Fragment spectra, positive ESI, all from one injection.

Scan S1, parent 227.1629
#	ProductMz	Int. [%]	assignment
1	99.045	13	C5H7O2+
2	123.083	5
3	133.099	5
4	149.057	8
5	151.111	5	C10H15O+ (loss of C3H8O2)
6	153.092	6	C9H13O2+ (loss of C4H10O)
7	167.138	21
8	173.132	5	C13H17+ (loss of 3 H2O)
9	185.146	7
10	191.140	16
11	192.154	6
12	209.152	100	C13H21O2+ (loss of H2O)
13	210.159	17
14	227.163	25	precursor
What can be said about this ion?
C13H23O3+; most likely C13H22O3 as [M+H]+. No structure assigned. Estimated probability 0.81. Elutes at 250 s.

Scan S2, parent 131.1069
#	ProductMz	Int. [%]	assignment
1	83.051	4
2	89.061	31
3	89.099	1
4	95.022	2
5	101.060	6	C5H9O2+ (loss of C2H6)
6	103.067	3
7	107.068	4
8	113.093	1
9	131.108	100	precursor
Annotation?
C7H15O2+; most likely C7H14O2 as [M+H]+. No structure assigned. A better scan would help confirm this. Estimated probability 0.93. Elutes at 245 s.
Chance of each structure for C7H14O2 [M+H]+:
  Heptanoate, CCCCCCC(=O)O: 0.25
  2-methylhexanoic acid, CCCCC(C)C(=O)O: 0.09
  CCCC(C)CC(=O)O: 0.06
  CCC(C)CCC(=O)O: 0.06
  Methyl hexanoate, CCCCCC(=O)OC: 0.05
  something else: 0.49

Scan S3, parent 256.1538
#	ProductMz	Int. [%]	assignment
1	105.033	21	C7H5O+
2	117.085	3
3	139.075	2
4	160.996	2
5	163.038	6
6	163.075	100	C10H11O2+ (loss of C3H11NO2)
7	164.078	14
8	165.071	2
9	191.054	2
10	196.989	2
11	197.007	2
12	215.018	6
13	239.124	28
14	240.127	7
Annotation?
C13H22NO4+; most likely C13H18O4 as [M+NH4]+. No structure assigned. A better scan would help confirm this. Estimated probability 0.90. Elutes at 243 s.

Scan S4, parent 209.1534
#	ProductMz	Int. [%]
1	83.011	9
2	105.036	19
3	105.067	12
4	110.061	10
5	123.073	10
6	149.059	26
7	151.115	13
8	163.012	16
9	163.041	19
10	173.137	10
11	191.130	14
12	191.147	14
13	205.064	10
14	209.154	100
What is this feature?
Tentative composition C13H21O2+. Much of the strong signal is not assigned to this ion. Elutes at 253 s.

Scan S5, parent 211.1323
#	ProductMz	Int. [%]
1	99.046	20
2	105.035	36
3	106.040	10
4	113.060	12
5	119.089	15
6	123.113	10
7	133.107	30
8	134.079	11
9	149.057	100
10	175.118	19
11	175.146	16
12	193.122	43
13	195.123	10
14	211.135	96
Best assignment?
Tentative composition C12H19O3+. Much of the strong signal is not assigned to this ion. Elutes at 245 s.

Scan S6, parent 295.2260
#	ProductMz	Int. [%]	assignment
1	95.084	17	C7H11+
2	107.083	12
3	111.081	15	C7H11O+
4	125.098	14	C8H13O+
5	139.112	11	C9H15O+
6	163.107	19
7	165.128	18	C11H17O+
8	174.132	11
9	189.114	26
10	233.152	11	C15H21O2+ (loss of C3H10O)
11	260.214	12
12	277.218	99	C18H29O2+ (loss of H2O)
13	279.227	12
14	295.229	100	precursor
What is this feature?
Tentative composition C18H31O3+. Estimated probability 0.85. Elutes at 249 s.

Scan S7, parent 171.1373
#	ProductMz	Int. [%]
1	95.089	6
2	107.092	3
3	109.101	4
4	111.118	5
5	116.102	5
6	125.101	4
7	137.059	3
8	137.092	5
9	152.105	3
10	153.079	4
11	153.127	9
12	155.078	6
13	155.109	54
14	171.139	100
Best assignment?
C10H19O2+; most likely C10H18O2 as [M+H]+. No structure assigned. Elutes at 257 s.

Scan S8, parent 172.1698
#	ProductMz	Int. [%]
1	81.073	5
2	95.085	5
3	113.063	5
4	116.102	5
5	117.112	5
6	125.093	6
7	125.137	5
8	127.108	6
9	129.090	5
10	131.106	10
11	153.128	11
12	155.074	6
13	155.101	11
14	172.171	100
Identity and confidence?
Tentative composition C10H22NO+. A better scan would help confirm this. Elutes at 256 s.

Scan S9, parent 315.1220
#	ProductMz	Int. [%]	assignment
1	93.060	2
2	105.033	14	C7H5O+ benzoyl
3	149.032	11
4	149.060	100	C9H9O2+ (piece *CCOC(=O)c1ccccc1)
5	150.065	14
6	151.073	2
7	177.128	2
8	213.144	3
9	260.186	3
10	277.209	3
11	278.189	3
12	295.225	6
13	296.224	3
14	299.132	2
What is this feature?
Likely Diethylene glycol dibenzoate, O=C(OCCOCCOC(=O)c1ccccc1)c1ccccc1 (C18H18O5, [M+H]+). A better scan would help confirm this. Estimated probability 0.87. Elutes at 250 s.
Chance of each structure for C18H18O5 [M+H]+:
  Diethylene glycol dibenzoate, O=C(OCCOCCOC(=O)c1ccccc1)c1ccccc1: 0.87
  something else: 0.13

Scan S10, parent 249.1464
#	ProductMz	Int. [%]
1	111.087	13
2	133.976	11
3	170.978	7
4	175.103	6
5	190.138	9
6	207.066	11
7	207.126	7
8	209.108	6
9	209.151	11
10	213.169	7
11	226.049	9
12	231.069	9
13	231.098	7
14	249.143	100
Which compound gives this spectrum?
Tentative composition C13H22NaO3+. This ion alone may not settle the call. Elutes at 254 s.

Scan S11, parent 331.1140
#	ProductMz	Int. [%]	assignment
1	105.035	8	C7H5O+
2	137.116	3
3	149.061	53	C9H9O2+
4	150.063	7
5	167.110	4
6	177.043	4
7	177.089	100	C9H14NaO2+
8	195.097	10	C9H16NaO3+
9	211.060	3
10	248.144	3
11	259.139	3
12	277.177	3
13	329.180	3
14	331.112	43	precursor
Best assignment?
Tentative composition C16H20NaO6+. Estimated probability 0.57. Elutes at 256 s.

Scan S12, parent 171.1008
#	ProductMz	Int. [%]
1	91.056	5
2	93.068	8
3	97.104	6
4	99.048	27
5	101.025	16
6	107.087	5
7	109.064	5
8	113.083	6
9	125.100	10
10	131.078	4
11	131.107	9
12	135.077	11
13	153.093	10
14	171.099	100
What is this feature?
Not annotated. Elutes at 242 s.

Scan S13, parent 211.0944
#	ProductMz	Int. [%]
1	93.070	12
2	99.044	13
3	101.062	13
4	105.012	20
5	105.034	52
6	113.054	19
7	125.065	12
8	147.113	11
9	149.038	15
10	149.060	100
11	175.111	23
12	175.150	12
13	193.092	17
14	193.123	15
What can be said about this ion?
Composition C11H15O4+; not identified further. A better scan would help confirm this. Elutes at 244 s.

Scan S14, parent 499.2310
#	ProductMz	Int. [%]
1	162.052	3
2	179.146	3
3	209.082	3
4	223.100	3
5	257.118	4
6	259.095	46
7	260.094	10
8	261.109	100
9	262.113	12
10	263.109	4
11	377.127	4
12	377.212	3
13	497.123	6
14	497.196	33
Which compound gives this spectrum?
Tentative composition C26H36NaO8+. Estimated probability 0.88. Elutes at 255 s.

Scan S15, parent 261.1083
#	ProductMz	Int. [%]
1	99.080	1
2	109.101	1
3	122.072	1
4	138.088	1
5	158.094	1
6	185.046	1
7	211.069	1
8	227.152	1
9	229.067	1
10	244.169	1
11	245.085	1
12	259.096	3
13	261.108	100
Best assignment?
Tentative composition C13H18NaO4+. This ion alone may not settle the call. Elutes at 257 s.

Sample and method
Source given for the study: environmental samples
Acquired on: maXis
Study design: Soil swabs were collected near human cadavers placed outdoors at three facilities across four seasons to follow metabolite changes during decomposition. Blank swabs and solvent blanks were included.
Sample: treatment: cadaver decomposition; material: soil swab near human cadaver; setting: temperate forest facility; method: reverse phase C18, positive ESI, maXis II
Project: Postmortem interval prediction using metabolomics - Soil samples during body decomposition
